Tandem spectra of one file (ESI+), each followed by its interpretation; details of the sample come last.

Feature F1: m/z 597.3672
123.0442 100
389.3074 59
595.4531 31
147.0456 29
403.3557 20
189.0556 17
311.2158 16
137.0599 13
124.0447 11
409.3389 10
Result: By mass alone: 123.0442 C7H7O2+. No formula scored well. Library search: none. Retention 7.7 min.

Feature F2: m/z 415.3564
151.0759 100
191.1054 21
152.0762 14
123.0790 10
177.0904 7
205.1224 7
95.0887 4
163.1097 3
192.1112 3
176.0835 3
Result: Formula candidates: C28H47O2+ (score 0.66, explains 45%). Assuming C28H47O2+: main product ions: 205.1224 C13H17O2+, 177.0904 C11H13O2+, 151.0759 C9H11O2+. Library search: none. Retention 7.3 min.

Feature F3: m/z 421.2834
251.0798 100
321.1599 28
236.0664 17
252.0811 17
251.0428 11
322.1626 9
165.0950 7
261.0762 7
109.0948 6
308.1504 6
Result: Ion formula probably C27H37N2O2+. A better scan would help confirm this. Retention 10.0 min.

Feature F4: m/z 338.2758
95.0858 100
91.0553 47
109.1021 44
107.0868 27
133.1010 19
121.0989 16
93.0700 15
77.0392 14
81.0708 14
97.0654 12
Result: By mass alone: 133.1010 C10H13+, 97.0654 C6H9O+, 95.0858 C7H11+, 93.0700 C7H9+, 77.0392 C6H5+. No formula scored well. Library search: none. Retention 7.7 min.

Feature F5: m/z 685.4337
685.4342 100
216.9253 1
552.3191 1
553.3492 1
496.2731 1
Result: Ion formula probably C42H63NaO4P+. This ion alone may not settle the call. Retention 11.8 min.

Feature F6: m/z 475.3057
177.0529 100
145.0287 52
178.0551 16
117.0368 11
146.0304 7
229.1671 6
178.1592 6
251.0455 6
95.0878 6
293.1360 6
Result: Ion formula probably C28H43O6+. A better scan would help confirm this. Retention 8.1 min.

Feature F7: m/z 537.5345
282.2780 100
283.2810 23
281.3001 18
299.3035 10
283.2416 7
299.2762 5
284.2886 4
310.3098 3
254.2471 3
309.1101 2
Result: Likely formula C34H68N2O2 ([M+H]+, ion C34H69N2O2+). A better scan would help confirm this. Estimated probability 0.93. Retention 10.2 min.
Fragment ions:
282.2780 C18H36NO+
283.2416 C21H31+
Chance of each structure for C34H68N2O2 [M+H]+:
45% N-[2-(hexadecanoylamino)ethyl]hexadecanamide, CCCCCCCCCCCCCCCC(=O)NCCNC(=O)CCCCCCCCCCCCCCC
55% not listed

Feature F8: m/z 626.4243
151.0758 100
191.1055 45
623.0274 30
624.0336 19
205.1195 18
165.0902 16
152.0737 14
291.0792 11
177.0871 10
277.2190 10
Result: Ion formula probably C34H60NO9+. A better scan would help confirm this. Estimated probability 0.79. Retention 7.4 min.
Fragment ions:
151.0758 C9H11O2+
165.0902 C10H13O2+
191.1055 C12H15O2+

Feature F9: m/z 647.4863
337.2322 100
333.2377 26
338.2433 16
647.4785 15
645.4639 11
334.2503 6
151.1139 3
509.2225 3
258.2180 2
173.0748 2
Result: Ion formula probably C37H68NaO7+. This ion alone may not settle the call. Retention 8.8 min.

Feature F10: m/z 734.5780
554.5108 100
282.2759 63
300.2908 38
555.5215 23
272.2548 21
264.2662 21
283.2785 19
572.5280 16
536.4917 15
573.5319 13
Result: Composition C40H80NO10+; not identified further. A better scan would help confirm this. Retention 9.9 min.

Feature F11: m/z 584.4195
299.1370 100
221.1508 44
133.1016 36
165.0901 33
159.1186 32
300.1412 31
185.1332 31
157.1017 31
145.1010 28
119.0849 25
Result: By mass alone: 157.1017 C12H13+, 145.1010 C11H13+, 133.1016 C10H13+, 119.0849 C9H11+. No formula scored well. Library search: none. Retention 9.2 min.

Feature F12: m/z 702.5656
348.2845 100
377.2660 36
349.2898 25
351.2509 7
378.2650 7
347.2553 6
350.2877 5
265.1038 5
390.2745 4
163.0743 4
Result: Ion formula probably C43H76NO6+. A better scan would help confirm this. Retention 7.9 min.

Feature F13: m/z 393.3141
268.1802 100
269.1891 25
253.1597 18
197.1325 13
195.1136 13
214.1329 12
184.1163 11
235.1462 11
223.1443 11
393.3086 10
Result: Ion formula probably C28H41O+. A better scan would help confirm this. Retention 10.3 min.

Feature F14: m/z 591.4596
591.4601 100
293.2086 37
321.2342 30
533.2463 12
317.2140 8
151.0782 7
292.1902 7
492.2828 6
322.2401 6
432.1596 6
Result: Ion formula probably C34H64NaO6+. A better scan would help confirm this. Retention 8.5 min.

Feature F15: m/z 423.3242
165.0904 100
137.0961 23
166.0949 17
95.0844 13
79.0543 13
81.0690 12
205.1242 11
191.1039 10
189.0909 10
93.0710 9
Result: Composition C29H43O2+; not identified further. A better scan would help confirm this. Estimated probability 0.92. Retention 9.9 min.
Fragment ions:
79.0543 C6H7+
81.0690 C6H9+
137.0961 C9H13O+
165.0904 C10H13O2+
189.0909 C12H13O2+

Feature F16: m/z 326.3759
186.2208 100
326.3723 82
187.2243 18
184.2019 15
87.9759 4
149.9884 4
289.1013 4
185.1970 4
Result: Formula candidates: C22H48N+ (score 0.36, explains 39%). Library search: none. Retention 11.1 min.

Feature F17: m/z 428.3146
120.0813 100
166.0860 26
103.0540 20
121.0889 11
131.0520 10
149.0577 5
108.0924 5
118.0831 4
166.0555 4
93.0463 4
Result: Likely formula C27H41NO3 ([M+H]+, ion C27H42NO3+). Class: Carboxylic acids and derivatives. A better scan would help confirm this. Estimated probability 0.93. Retention 8.3 min.
Fragment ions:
103.0540 C8H7+
120.0813 C8H10N+
121.0889 C8H11N+•
166.0860 C9H12NO2+

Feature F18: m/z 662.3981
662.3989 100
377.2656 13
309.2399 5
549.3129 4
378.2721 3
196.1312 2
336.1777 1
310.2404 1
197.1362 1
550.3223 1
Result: Tentatively Enniatin B, CC(C)C1OC(=O)C(C(C)C)N(C)C(=O)C(C(C)C)OC(=O)C(C(C)C)N(C)C(=O)C(C(C)C)OC(=O)C(C(C)C)N(C)C1=O or a related isomer (C33H57N3O9, [M+Na]+). Class: Peptidomimetics. A better scan would help confirm this. Estimated probability 0.69. Retention 7.8 min.
Fragment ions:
196.1312 C9H19NNaO2+
309.2399 C17H34NaO3+
378.2721 C19H37N3NaO3+
549.3129 C27H46N2NaO8+
662.3989 precursor
Chance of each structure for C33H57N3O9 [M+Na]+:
23% Enniatin B, CC(C)C1OC(=O)C(C(C)C)N(C)C(=O)C(C(C)C)OC(=O)C(C(C)C)N(C)C(=O)C(C(C)C)OC(=O)C(C(C)C)N(C)C1=O
3% CCC(C)C1OC(=O)C(C(C)C)N(C)C(=O)C(C(C)C)OC(=O)C(C(C)C)N(C)C(=O)C(C(C)C)OC(=O)C(C(C)C)NC1=O
74% not listed

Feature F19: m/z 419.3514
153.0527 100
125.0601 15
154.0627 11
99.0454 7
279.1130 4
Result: Composition C27H47O3+; not identified further. A better scan would help confirm this. Much of the strong signal is not assigned to this ion. Retention 10.4 min.

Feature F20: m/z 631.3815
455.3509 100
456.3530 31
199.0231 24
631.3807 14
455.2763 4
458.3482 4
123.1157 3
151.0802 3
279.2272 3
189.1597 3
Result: Likely formula C34H56O9 ([M+Na]+, ion C34H56NaO9+). Estimated probability 0.82. Retention 7.3 min.
Fragment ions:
199.0231 C8H7O6+
631.3807 precursor

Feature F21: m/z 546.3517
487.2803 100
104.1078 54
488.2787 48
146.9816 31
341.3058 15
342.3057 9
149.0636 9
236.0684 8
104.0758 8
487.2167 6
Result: A weak lead: LPC 18:0, C26H54NO7P, [M+Na]+. A better scan would help confirm this. Estimated probability 0.55. Retention 7.4 min.
Fragment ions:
104.1078 C5H14NO+
146.9816 C2H5NaO4P+
341.3058 C21H41O3+
487.2803 C23H45NaO7P+ (C3H9N lost)

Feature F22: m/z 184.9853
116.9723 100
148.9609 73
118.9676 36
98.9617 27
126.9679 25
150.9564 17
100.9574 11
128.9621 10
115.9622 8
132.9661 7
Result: Reads as inorganic or metal-containing ion. Estimated probability 0.80. Retention 13.6 min.

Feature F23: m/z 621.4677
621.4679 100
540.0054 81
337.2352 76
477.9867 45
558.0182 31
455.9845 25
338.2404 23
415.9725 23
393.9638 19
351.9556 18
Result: Ion formula probably C35H66NaO7+. A better scan would help confirm this. Much of the strong signal is not assigned to this ion. Retention 8.4 min.

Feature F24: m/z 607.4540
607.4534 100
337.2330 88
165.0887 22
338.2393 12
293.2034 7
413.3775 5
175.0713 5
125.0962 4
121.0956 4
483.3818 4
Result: Ion formula probably C34H64NaO7+. Retention 7.6 min.
Fragment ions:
125.0962 C8H13O+
165.0887 C8H14NaO2+
337.2330 C18H34NaO4+
483.3818 C32H51O3+
607.4534 precursor

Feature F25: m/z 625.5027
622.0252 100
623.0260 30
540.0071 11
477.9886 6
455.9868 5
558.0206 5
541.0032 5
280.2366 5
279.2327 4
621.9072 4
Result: Ion formula probably C37H69O7+. This ion alone may not settle the call. Much of the strong signal is not assigned to this ion. Retention 8.8 min.

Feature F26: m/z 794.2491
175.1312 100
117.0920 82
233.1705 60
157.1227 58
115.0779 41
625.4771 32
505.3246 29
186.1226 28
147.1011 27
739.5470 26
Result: By mass alone: 157.1227 C9H17O2+. No formula scored well. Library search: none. Retention 10.4 min.

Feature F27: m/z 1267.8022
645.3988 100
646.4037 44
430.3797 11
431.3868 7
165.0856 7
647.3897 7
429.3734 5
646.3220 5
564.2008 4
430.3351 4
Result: Ion formula probably C70H116NaO18+. Much of the strong signal is not assigned to this ion. Retention 7.5 min.

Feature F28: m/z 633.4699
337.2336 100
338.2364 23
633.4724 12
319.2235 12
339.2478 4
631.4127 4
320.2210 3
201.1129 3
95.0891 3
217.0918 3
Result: Ion formula probably C36H66NaO7+. A better scan would help confirm this. Estimated probability 0.74. Retention 8.0 min.
Fragment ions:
319.2235 C18H32NaO3+
337.2336 C18H34NaO4+
633.4724 precursor

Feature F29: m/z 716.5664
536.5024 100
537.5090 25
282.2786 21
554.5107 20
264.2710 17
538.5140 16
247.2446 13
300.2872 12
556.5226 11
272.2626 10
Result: Likely formula C40H77NO9 ([M+H]+, ion C40H78NO9+). A better scan would help confirm this. Estimated probability 0.75. Retention 10.1 min.
Fragment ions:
282.2786 C18H36NO+
536.5024 C34H66NO3+
556.5226 C38H68O2+•

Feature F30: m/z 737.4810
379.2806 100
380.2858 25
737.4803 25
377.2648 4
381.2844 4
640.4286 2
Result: Likely formula C40H66N4O7 ([M+Na]+, ion C40H66N4NaO7+). Class: Polypeptides. This ion alone may not settle the call. Estimated probability 0.86. Retention 8.3 min.

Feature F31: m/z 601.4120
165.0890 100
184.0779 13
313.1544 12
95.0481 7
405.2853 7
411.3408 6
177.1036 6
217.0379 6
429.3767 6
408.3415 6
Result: Ion formula probably C36H57O7+. A better scan would help confirm this. Much of the strong signal is not assigned to this ion. Retention 7.5 min.

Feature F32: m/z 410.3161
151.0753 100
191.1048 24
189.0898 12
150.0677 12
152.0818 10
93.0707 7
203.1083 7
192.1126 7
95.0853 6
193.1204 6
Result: By mass alone: 152.0818 C7H10N3O+, 95.0853 C7H11+. No formula scored well. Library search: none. Retention 9.6 min.

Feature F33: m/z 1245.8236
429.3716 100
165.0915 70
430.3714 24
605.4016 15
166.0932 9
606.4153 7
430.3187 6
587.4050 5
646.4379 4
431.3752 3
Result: Ion formula probably C70H117O18+. This ion alone may not settle the call. Estimated probability 0.74. Retention 7.5 min.
Fragment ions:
165.0915 C10H13O2+
429.3716 C29H49O2+

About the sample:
Organism or sample type: Mus musculus
Instrument: maXis
Preparation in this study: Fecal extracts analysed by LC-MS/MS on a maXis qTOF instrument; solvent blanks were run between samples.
Run details: method: maXis qTOF, LC-MS/MS; treatment: antibiotics (ampicillin, vancomycin, neomycin, metronidazole) and bile acid gavage; material: feces
Title: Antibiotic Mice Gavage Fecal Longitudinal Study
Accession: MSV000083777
